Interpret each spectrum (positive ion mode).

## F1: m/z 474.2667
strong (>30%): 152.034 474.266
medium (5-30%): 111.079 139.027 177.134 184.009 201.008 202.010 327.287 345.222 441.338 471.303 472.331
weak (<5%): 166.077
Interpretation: Tentative composition C25H41NNaO4S+. A better scan would help confirm this. Elutes at 492 s.
Chance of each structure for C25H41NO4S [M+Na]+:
  CC(=O)NC(CS(=O)CC=C(C)CCC=C(C)CCC=C(C)CCC=C(C)C)C(=O)O (0.26)
  something else (0.74)
Assigned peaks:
  152.034 C7H6NO3+
  327.287 C20H39O3+ (C5H2NNaOS lost)
  345.222 C20H34NaOS+ (C5H7NO3 lost)
  474.266 C25H41NNaO4S+ (precursor)

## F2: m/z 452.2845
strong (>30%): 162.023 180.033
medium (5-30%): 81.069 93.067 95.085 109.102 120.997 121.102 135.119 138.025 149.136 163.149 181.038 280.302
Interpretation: [M+H]+ of C25H41NO4S; best candidate, uncertain: CC(=O)NC(CS(=O)CC=C(C)CCC=C(C)CCC=C(C)CCC=C(C)C)C(=O)O. Elutes at 493 s.
Chance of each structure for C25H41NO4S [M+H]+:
  CC(=O)NC(CS(=O)CC=C(C)CCC=C(C)CCC=C(C)CCC=C(C)C)C(=O)O (0.53)
  something else (0.47)
Assigned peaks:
  81.069 C6H9+
  95.085 C7H11+
  109.102 C8H13+
  121.102 C9H13+
  162.023 C5H8NO3S+
  163.149 C12H19+
  180.033 C5H10NO4S+
  280.302 C19H38N+ (C6H4O4S lost)

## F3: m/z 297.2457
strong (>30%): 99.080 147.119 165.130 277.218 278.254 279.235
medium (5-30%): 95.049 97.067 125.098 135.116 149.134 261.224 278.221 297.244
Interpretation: Precursor loses H2O to 279.235, 2 H2O to 261.224. Elutes at 493 s.

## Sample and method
Species: Mus musculus
MS platform: maXis
Study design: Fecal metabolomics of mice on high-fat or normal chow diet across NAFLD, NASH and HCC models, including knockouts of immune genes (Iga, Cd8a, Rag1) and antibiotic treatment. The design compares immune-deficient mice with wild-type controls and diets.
Strain: C57Bl/6
Time: 11 months
Treatment: high-fat diet
Method: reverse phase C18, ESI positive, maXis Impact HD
Health: NASH, obese, no b or t cells
Antibiotics: none
Extract: ethanol-water (9:1)
Material: feces
Genotype: Rag1 knockout
Dataset: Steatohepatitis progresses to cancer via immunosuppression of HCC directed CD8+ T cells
